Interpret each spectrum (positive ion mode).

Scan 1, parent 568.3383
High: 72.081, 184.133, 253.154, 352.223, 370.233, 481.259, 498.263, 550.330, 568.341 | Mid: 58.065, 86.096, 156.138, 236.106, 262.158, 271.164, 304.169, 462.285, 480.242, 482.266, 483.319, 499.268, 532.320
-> Low-mass fragments fit 156.138 C9H18NO+, 86.096 C5H12N+, 72.081 C4H10N+, 58.065 C3H8N+. No formula scored well. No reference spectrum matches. RT = 436 s

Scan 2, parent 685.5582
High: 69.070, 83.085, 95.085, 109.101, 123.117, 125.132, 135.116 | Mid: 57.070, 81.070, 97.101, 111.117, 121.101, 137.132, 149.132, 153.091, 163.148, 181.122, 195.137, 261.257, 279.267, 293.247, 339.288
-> Candidate ion formulas, none certain: C40H77O8+ (score 0.50, explains 100%). Top candidate: [M+H]+ of C40H76O8. Under C40H77O8+: peaks explained: 339.288 C21H39O3+, 293.247 C19H33O2+, 279.267 C19H35O+, 261.257 C19H33+, 195.137 C12H19O2+, 181.122 C11H17O2+, 163.148 C12H19+, 153.091 C9H13O2+, 149.132 C11H17+, 137.132 C10H17+, 135.116 C10H15+, 125.132 C9H17+, 123.117 C9H15+, 121.101 C9H13+, 111.117 C8H15+, 109.101 C8H13+, 97.101 C7H13+, 95.085 C7H11+, 83.085 C6H11+, 81.070 C6H9+, 69.070 C5H9+, 57.070 C4H9+. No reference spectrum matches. RT = 438 s

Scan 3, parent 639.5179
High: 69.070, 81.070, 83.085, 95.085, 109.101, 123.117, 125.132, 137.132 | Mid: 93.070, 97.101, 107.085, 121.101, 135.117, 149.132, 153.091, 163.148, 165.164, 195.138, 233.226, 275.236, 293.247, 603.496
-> Losses from the precursor: 2 H2O to 603.496. Candidate ion formulas, none certain: C38H71O7+ (score 0.87, explains 100%). Top candidate: [M+H]+ of C38H70O7. Under C38H71O7+: peaks explained: 603.496 C38H67O5+, 293.247 C19H33O2+, 275.236 C19H31O+, 233.226 C17H29+, 195.138 C12H19O2+, 165.164 C12H21+, 163.148 C12H19+, 153.091 C9H13O2+, 149.132 C11H17+, 137.132 C10H17+, 135.117 C10H15+, 125.132 C9H17+, 123.117 C9H15+, 121.101 C9H13+, 109.101 C8H13+, 107.085 C8H11+, 97.101 C7H13+, 95.085 C7H11+, 93.070 C7H9+, 83.085 C6H11+, 81.070 C6H9+, 69.070 C5H9+. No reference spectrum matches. RT = 438 s

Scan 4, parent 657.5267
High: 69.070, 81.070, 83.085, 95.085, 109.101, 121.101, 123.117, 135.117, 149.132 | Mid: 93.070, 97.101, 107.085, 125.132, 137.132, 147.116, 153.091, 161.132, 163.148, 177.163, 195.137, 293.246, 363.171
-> Low-mass fragments fit 163.148 C12H19+, 161.132 C12H17+, 149.132 C11H17+, 147.116 C11H15+, 137.132 C10H17+, 135.117 C10H15+, 125.132 C9H17+, 123.117 C9H15+, 121.101 C9H13+, 109.101 C8H13+, 107.085 C8H11+, 97.101 C7H13+, 95.085 C7H11+, 93.070 C7H9+, 83.085 C6H11+, 81.070 C6H9+, 69.070 C5H9+. Candidate ion formulas, none certain: C38H73O8+ (score 0.29, explains 96%). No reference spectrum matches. RT = 439 s

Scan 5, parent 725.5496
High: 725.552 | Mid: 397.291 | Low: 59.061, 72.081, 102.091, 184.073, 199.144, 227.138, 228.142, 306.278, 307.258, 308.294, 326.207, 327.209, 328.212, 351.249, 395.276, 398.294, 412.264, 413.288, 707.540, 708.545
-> Losses from the precursor: H2O to 707.540. Low-mass fragments fit 102.091 C5H12NO+, 72.081 C4H10N+, 59.061 C2H7N2+. No formula scored well. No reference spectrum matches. RT = 439 s

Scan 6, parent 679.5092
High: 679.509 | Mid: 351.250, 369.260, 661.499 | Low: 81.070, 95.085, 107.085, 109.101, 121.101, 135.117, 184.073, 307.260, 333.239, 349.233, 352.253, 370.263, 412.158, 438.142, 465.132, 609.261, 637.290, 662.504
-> Losses from the precursor: H2O to 661.499. Low-mass fragments fit 121.101 C9H13+, 109.101 C8H13+, 95.085 C7H11+, 81.070 C6H9+. No formula scored well. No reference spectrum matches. RT = 440 s

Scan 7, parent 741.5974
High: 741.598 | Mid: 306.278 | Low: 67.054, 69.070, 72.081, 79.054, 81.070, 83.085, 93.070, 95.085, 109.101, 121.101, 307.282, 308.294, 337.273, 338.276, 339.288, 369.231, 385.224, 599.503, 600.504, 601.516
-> Low-mass fragments fit 121.101 C9H13+, 109.101 C8H13+, 95.085 C7H11+, 93.070 C7H9+, 83.085 C6H11+, 81.070 C6H9+, 79.054 C6H7+, 72.081 C4H10N+, 69.070 C5H9+, 67.054 C5H7+. No formula scored well. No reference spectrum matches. RT = 440 s

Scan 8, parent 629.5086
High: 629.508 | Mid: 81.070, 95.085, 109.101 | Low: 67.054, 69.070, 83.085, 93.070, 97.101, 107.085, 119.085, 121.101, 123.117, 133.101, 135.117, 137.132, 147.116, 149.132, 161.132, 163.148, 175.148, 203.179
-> Low-mass fragments fit 163.148 C12H19+, 161.132 C12H17+, 149.132 C11H17+, 147.116 C11H15+, 137.132 C10H17+, 135.117 C10H15+, 133.101 C10H13+, 123.117 C9H15+, 121.101 C9H13+, 119.085 C9H11+, 109.101 C8H13+, 107.085 C8H11+, 97.101 C7H13+, 95.085 C7H11+, 93.070 C7H9+, 83.085 C6H11+, 81.070 C6H9+, 69.070 C5H9+, 67.054 C5H7+. No formula scored well. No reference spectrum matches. RT = 441 s

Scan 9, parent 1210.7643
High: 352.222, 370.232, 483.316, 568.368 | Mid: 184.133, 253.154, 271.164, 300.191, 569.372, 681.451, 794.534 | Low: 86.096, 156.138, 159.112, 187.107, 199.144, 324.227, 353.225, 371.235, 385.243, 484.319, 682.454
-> Low-mass fragments fit 159.112 C7H15N2O2+, 156.138 C9H18NO+, 86.096 C5H12N+. No formula scored well. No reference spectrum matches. RT = 446 s

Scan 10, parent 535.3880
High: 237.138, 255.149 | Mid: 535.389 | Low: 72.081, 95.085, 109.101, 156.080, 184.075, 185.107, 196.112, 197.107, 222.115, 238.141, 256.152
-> Low-mass fragments fit 156.080 C11H10N+. Candidate ion formulas, none certain: C34H51N2O3+ (score 0.36, explains 87%). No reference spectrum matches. RT = 448 s

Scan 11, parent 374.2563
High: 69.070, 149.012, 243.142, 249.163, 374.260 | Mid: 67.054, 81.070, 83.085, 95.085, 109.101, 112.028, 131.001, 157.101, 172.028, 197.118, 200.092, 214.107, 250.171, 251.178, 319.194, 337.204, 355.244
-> Low-mass fragments fit 157.101 C12H13+, 109.101 C8H13+, 95.085 C7H11+, 83.085 C6H11+, 81.070 C6H9+, 69.070 C5H9+, 67.054 C5H7+. No formula scored well. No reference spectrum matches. RT = 452 s

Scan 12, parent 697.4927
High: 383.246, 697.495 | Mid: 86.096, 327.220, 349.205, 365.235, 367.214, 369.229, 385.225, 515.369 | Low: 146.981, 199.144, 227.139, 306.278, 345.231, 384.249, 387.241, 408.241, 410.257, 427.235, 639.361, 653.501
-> Low-mass fragments fit 86.096 C5H12N+. No formula scored well. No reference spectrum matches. RT = 453 s

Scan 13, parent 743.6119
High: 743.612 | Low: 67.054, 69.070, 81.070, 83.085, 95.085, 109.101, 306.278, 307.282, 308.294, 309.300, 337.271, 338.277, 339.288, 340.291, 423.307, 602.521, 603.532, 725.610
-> Low-mass fragments fit 109.101 C8H13+, 95.085 C7H11+, 83.085 C6H11+, 81.070 C6H9+, 69.070 C5H9+, 67.054 C5H7+. No formula scored well. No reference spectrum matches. RT = 453 s

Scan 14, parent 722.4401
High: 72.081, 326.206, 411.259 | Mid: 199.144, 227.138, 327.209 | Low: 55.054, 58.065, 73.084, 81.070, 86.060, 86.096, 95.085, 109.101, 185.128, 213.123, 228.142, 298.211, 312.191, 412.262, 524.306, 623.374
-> Ion formula probably C35H60N7O9+. RT = 455 s.
Peak assignments: 72.081: C4H10N+; 86.060: C4H8NO+; 199.144: C10H19N2O2+; 227.138: C11H19N2O3+; 298.211: C15H28N3O3+; 326.206: C16H28N3O4+; 623.374: C30H51N6O8+ (loss of C5H9NO)

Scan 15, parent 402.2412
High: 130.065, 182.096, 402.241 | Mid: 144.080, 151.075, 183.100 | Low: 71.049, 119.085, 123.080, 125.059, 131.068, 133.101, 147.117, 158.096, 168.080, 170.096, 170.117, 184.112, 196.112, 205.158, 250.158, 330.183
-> Likely formula C27H31NO2 ([M+H]+, ion C27H32NO2+). RT = 457 s.
Peak assignments: 71.049: C4H7O+; 119.085: C9H11+; 123.080: C8H11O+; 125.059: C7H9O2+; 130.065: C9H8N+; 133.101: C10H13+; 144.080: C10H10N+; 147.117: C11H15+; 151.075: C9H11O2+; 158.096: C11H12N+; 168.080: C12H10N+; 170.096: C12H12N+; 170.117: C9H16NO2+; 182.096: C13H12N+; 184.112: C13H14N+; 196.112: C14H14N+; 205.158: C14H21O+; 330.183: C23H24NO+ (loss of C4H8O); 402.241: C27H32NO2+ (precursor)
Possible structures for C27H31NO2 [M+H]+ (probability): C=C(C)C1OC2CCC3(C)C(CCC4Cc5c([nH]c6ccccc56)C43C)C2=CC1=O (in silico), p=0.10; something else, p=0.90

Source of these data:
Source given for the study: Alternaria
Mass spectrometer: Q Exactive
Preparation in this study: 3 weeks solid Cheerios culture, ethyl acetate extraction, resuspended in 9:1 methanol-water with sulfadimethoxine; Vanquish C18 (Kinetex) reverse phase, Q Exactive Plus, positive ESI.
Time: 3 weeks
Method: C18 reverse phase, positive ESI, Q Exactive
Material: fungal culture extract
Extract: ethyl acetate
Data set: Chemical and Genetic Fungal Diversity
